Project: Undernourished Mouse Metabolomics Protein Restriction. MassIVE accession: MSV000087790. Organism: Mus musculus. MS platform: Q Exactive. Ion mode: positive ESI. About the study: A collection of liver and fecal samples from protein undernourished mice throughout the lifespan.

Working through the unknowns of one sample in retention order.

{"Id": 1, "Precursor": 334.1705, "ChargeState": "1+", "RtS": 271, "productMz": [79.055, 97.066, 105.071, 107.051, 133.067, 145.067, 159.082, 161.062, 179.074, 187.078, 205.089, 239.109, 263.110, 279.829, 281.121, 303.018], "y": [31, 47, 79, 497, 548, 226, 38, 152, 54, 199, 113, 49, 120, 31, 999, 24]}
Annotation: Ion formula probably C15H28NO5S+. This spectrum alone may not be enough to confirm it.
Peak formulas, by exact mass: m/z 105.071 C8H9+ | m/z 161.062 C7H13O2S+ | m/z 179.074 C7H15O3S+ | m/z 187.078 C9H15O2S+ | m/z 205.089 C9H17O3S+ | m/z 239.109 C13H19O2S+ (C2H9NO3 lost) | m/z 263.110 C15H19O2S+ (H9NO3 lost) | m/z 281.121 C15H21O3S+ (2 H2O + NH3 lost)

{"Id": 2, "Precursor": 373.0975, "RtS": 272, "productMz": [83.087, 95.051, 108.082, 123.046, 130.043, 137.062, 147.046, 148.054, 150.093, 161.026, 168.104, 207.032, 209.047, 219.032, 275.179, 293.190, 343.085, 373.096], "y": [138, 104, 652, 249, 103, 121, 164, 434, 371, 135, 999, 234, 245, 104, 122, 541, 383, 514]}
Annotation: Neutral losses: CH2O to 343.085. Small ions: 95.051 C6H7O+, 83.087 C6H11+. No confident formula. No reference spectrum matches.

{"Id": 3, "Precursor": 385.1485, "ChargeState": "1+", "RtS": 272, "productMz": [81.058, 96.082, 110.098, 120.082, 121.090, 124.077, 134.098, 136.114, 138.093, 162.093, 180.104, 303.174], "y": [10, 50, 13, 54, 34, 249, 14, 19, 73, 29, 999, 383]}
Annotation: Ion formula probably C16H26NaO9+. This ion alone may not settle the call. Some main peaks are unassigned, so the spectrum may be mixed.

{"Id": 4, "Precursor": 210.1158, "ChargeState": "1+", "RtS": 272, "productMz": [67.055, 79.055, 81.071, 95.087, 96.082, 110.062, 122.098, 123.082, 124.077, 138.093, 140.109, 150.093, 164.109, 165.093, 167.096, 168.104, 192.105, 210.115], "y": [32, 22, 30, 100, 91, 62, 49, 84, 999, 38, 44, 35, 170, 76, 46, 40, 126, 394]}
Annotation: Neutral losses: H2O to 192.105, CH2O2 to 164.109. Small ions: 95.087 C7H11+. No confident formula. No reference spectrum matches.

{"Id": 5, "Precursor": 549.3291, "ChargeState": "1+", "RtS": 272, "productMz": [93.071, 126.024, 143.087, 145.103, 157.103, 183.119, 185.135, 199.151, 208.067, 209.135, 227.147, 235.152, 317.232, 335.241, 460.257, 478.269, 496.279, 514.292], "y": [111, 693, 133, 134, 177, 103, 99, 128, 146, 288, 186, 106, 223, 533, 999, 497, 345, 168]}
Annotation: Neutral losses: H2O + NH3 to 514.292. Small ions: 93.071 C7H9+. No confident formula. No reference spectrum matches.

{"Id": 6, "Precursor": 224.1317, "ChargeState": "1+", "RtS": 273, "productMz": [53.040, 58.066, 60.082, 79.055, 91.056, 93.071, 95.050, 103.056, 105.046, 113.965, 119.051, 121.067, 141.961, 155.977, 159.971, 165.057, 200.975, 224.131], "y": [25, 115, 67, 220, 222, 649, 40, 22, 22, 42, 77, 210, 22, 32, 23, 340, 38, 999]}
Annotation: Neutral losses: C3H9N to 165.057. Small ions: 60.082 C3H10N+, 58.066 C3H8N+. Formula candidates: C9H22NO3S+ (68% of fragment height). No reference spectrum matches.

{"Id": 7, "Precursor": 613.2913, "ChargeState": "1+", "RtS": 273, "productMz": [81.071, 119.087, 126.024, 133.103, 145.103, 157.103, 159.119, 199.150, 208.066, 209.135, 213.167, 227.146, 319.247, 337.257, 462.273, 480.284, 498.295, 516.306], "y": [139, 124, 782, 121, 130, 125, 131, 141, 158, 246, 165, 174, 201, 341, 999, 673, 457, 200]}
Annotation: Small ions: 81.071 C6H9+. No confident formula. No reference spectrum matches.

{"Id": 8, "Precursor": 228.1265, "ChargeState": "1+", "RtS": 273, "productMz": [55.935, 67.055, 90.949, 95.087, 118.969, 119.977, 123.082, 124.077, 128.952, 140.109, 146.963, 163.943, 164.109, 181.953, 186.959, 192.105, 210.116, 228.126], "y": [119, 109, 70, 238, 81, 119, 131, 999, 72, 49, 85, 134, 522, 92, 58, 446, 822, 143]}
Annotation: Neutral losses: H2O to 210.116, 2 H2O to 192.105, CH2O2 + H2O to 164.109. Small ions: 95.087 C7H11+, 67.055 C5H7+. No confident formula. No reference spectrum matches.
